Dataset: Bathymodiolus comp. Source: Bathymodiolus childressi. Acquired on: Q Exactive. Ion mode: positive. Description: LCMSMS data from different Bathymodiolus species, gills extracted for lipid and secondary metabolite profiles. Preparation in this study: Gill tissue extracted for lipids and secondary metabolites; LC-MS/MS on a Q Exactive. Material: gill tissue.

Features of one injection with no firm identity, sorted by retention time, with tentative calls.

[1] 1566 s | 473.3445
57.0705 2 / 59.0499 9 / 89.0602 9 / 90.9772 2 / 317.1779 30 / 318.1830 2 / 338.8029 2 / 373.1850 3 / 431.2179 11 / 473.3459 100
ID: Ion formula probably C24H50NaO7+.

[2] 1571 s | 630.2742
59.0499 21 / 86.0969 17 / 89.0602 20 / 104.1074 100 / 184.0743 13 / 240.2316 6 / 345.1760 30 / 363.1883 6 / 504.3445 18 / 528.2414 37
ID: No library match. No formula scored well. Small ions: 104.1074 C5H14NO+, 89.0602 C4H9O2+, 86.0969 C5H12N+, 59.0499 C3H7O+. Possible markers: 104.1074 (choline), 89.0602 (polyethylene glycol unit).

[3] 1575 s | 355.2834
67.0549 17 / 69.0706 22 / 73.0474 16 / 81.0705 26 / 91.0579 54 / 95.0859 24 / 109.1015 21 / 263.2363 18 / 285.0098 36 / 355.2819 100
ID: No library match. No formula scored well. Small ions: 109.1015 C8H13+, 95.0859 C7H11+, 81.0705 C6H9+, 69.0706 C5H9+, 67.0549 C5H7+.

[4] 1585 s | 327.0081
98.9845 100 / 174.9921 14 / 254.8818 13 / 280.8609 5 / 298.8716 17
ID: Ion formula probably C9H19Cl3O4P+. Class: Organic phosphoric acids and derivatives.
Structure candidates for C9H18Cl3O4P [M+H]+, most likely first: Tris(1-chloro-2-propyl)phosphate, CC(CCl)OP(=O)(OC(C)CCl)OC(C)CCl, p=0.22; not listed, p=0.78

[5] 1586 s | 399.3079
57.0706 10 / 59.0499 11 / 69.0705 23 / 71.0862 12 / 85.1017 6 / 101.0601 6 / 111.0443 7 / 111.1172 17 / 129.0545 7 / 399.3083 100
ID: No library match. Formula candidates: C21H44NaO5+ (score 0.09, explains 58%). Small ions: 129.0545 C6H9O3+, 111.1172 C8H15+, 111.0443 C6H7O2+, 101.0601 C5H9O2+, 85.1017 C6H13+, 71.0862 C5H11+, 69.0705 C5H9+.

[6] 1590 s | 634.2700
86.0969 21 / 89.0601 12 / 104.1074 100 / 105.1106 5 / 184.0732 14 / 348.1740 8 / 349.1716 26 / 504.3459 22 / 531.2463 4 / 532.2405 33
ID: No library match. No formula scored well. Small ions: 104.1074 C5H14NO+, 89.0601 C4H9O2+, 86.0969 C5H12N+. Possible markers: 104.1074 (choline).

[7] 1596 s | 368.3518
59.0499 19 "C3H7O+" / 60.0534 3 / 67.0549 4 / 74.0607 100 "C3H8NO+" / 81.0704 4 "C6H9+" / 95.0861 5 "C7H11+" / 101.0601 14 "C5H9O2+" / 109.1013 4 / 274.8721 3 / 368.3522 17 "C23H46NO2+ (precursor)"
ID: Likely formula C23H45NO2 ([M+H]+, ion C23H46NO2+).

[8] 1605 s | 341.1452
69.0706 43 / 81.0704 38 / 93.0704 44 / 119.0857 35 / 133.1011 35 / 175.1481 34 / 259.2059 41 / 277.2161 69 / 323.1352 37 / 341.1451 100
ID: Ion formula probably C24H22P+. Possibly formed in the source.

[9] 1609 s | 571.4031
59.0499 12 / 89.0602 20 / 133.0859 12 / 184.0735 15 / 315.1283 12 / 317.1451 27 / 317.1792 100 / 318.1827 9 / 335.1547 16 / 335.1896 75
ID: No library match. No formula scored well. Small ions: 133.0859 C6H13O3+, 89.0602 C4H9O2+. Possible markers: 89.0602 (polyethylene glycol unit).

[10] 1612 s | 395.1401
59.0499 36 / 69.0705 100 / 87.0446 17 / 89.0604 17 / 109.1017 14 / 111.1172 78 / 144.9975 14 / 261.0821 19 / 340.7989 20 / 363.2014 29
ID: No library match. No formula scored well. Small ions: 111.1172 C8H15+, 109.1017 C8H13+, 89.0604 C4H9O2+, 87.0446 C4H7O2+, 69.0705 C5H9+. Possible markers: 89.0604 (polyethylene glycol unit).

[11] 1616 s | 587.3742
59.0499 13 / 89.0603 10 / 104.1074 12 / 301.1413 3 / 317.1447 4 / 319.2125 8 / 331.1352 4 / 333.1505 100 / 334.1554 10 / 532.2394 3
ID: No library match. No formula scored well. Small ions: 104.1074 C5H14NO+, 89.0603 C4H9O2+.

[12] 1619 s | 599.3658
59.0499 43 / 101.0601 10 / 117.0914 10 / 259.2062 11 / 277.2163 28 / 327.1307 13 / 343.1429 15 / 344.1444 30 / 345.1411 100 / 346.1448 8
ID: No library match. No formula scored well. Small ions: 117.0914 C6H13O2+, 101.0601 C5H9O2+.

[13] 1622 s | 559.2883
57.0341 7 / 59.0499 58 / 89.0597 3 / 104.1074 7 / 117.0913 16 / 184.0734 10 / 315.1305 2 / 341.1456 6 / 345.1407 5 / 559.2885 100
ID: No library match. No formula scored well. Small ions: 117.0913 C6H13O2+, 104.1074 C5H14NO+, 57.0341 C3H5O+.

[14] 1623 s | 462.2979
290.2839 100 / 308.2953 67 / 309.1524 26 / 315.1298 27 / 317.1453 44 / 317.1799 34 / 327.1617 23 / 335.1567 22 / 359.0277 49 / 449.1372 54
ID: Ion formula probably C23H45NO6P+.

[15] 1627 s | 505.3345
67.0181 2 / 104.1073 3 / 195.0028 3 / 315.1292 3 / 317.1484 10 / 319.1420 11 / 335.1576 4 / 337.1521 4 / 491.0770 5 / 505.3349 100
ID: Composition C24H50NaO9+; not identified further. This ion alone may not settle the call.

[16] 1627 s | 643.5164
59.0498 13 "C3H7O+" / 81.0703 6 "C6H9+" / 89.0601 9 / 95.0859 10 "C7H11+" / 101.0601 6 "C5H9O2+" / 262.2531 50 "C18H32N+" / 280.2639 21 "C18H34NO+" / 500.4831 100 "C34H62NO+" / 501.4842 15 / 518.4915 23
ID: [M+H]+ of C36H71N2O5P; a weak lead is CCCCCCCCCC=CCCC=CC(O)C(COP(=O)(O)CCN)NC(=O)CCCCCCCCCCCCCCC or something close to it.
Structure candidates for C36H71N2O5P [M+H]+, most likely first: CCCCCCCCCC=CCCC=CC(O)C(COP(=O)(O)CCN)NC(=O)CCCCCCCCCCCCCCC, p=0.37; not listed, p=0.63

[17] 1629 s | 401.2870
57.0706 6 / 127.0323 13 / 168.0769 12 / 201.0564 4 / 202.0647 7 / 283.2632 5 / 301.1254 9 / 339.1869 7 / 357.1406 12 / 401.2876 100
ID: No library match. No formula scored well. Small ions: 168.0769 C7H10N3O2+.

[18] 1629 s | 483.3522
57.0343 7 "C3H5O+" / 59.0499 100 "C3H7O+" / 66.8930 7 / 89.0602 12 "C4H9O2+" / 101.0602 19 "C5H9O2+" / 104.1074 17 / 117.0914 19 "C6H13O2+" / 133.0859 7 "C6H13O3+" / 311.2570 7 / 317.1454 6
ID: Likely formula C24H50O9 ([M+H]+, ion C24H51O9+). Class: Organooxygen compounds.
Structure candidates for C24H50O9 [M+H]+, most likely first: PPG (8), CC(O)COC(C)COC(C)COC(C)COC(C)COC(C)COC(C)COC(C)CO, p=0.30; CC(O)COC(C)COC(C)COC(C)COCC(C)OCC(C)OCC(C)OCC(C)O, p=0.09; not listed, p=0.61

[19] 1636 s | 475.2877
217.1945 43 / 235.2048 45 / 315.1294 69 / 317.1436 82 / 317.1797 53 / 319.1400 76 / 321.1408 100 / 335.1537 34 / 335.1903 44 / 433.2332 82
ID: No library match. No formula scored well.

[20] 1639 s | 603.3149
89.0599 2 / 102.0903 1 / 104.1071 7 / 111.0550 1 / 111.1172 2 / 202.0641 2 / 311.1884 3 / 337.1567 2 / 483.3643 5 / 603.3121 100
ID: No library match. No formula scored well. Small ions: 111.1172 C8H15+, 104.1071 C5H14NO+, 89.0599 C4H9O2+. Possible markers: 104.1071 (choline), 89.0599 (polyethylene glycol unit).

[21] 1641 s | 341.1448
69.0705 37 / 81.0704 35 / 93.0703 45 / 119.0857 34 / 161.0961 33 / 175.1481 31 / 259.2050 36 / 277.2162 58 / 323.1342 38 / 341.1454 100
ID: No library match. No formula scored well. Mass differences fit H2O to 323.1342. Small ions: 119.0857 C9H11+, 93.0703 C7H9+, 81.0704 C6H9+, 69.0705 C5H9+.

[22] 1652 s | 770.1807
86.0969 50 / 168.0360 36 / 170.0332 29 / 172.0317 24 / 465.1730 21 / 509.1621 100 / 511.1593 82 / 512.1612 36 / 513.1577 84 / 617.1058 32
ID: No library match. No formula scored well. Small ions: 86.0969 C5H12N+. Possible markers: 86.0969 (leucine or isoleucine immonium).

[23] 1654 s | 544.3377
67.0157 19 "C2H4NaO+" / 86.0970 36 "C5H12N+" / 104.1074 100 "C5H14NO+" / 146.9816 19 "C2H5NaO4P+" / 220.9363 13 / 223.9473 23 / 260.9498 12 / 483.1653 12 / 485.2633 72 / 501.1781 18
ID: Likely the lipid LPC 18:1 (C26H52NO7P, [M+Na]+).

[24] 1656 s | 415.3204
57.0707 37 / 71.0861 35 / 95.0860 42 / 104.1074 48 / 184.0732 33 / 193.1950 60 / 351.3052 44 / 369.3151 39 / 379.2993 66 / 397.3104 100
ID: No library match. No formula scored well. Mass differences fit H2O to 397.3104, 2 H2O to 379.2993, CH2O2 to 369.3151, CH2O2 + H2O to 351.3052. Small ions: 104.1074 C5H14NO+, 95.0860 C7H11+, 71.0861 C5H11+. Possible markers: 104.1074 (choline).

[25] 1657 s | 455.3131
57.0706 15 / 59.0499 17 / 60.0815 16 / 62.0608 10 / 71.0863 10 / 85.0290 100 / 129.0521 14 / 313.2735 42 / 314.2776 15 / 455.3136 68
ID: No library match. No formula scored well. Small ions: 85.0290 C4H5O2+. Possible markers: 85.0290 (the acylcarnitine marker).

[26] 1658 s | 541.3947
59.0499 100 "C3H7O+" / 89.0603 10 "C4H9O2+" / 101.0600 18 "C5H9O2+" / 104.1073 14 / 117.0912 23 "C6H13O2+" / 218.9396 9 / 221.9514 14 / 351.3056 12 / 379.3005 11 / 499.1782 8
ID: Likely PPG (9), CC(O)COC(C)COC(C)COC(C)COC(C)COC(C)COC(C)COC(C)COC(C)CO or a close isomer (C27H56O10, [M+H]+). Class: Organooxygen compounds.
Structure candidates for C27H56O10 [M+H]+, most likely first: PPG (9), CC(O)COC(C)COC(C)COC(C)COC(C)COC(C)COC(C)COC(C)COC(C)CO, p=0.48; not listed, p=0.52

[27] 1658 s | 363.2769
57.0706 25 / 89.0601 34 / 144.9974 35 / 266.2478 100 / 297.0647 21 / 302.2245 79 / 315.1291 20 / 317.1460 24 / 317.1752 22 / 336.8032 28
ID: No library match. No formula scored well. Small ions: 89.0601 C4H9O2+, 57.0706 C4H9+. Possible markers: 89.0601 (polyethylene glycol unit).

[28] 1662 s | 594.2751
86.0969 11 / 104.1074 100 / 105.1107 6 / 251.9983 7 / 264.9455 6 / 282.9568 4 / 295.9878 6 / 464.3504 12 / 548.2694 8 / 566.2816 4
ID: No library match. No formula scored well. Small ions: 104.1074 C5H14NO+, 86.0969 C5H12N+. Possible markers: 104.1074 (choline).

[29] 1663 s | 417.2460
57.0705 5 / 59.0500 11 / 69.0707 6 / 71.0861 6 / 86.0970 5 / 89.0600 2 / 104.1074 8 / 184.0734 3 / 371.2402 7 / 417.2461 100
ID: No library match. No formula scored well. Small ions: 104.1074 C5H14NO+, 89.0600 C4H9O2+, 86.0970 C5H12N+, 71.0861 C5H11+, 57.0705 C4H9+. Possible markers: 104.1074 (choline).

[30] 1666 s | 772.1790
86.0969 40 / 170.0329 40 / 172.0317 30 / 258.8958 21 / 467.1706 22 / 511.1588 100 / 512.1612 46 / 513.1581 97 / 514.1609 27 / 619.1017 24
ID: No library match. No formula scored well. Small ions: 86.0969 C5H12N+. Possible markers: 86.0969 (leucine or isoleucine immonium).

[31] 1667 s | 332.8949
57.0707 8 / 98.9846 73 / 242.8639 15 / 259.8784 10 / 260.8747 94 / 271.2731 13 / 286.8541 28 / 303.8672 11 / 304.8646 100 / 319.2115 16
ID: Reads as inorganic or metal-containing ion.

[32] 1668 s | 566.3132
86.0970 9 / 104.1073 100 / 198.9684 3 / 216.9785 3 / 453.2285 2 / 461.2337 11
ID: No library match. Formula candidates: C28H49NNaO7S+ (score 0.13, explains 89%). Small ions: 104.1073 C5H14NO+, 86.0970 C5H12N+. Possible markers: 104.1073 (choline).

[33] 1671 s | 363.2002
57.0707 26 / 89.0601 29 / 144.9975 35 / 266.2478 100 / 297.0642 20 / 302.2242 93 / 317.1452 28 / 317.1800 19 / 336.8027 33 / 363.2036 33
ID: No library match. No formula scored well. Small ions: 89.0601 C4H9O2+. Possible markers: 89.0601 (polyethylene glycol unit).

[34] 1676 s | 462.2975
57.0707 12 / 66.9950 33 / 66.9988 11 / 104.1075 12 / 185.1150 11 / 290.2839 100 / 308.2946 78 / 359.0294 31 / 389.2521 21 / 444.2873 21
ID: Ion formula probably C23H45NO6P+.
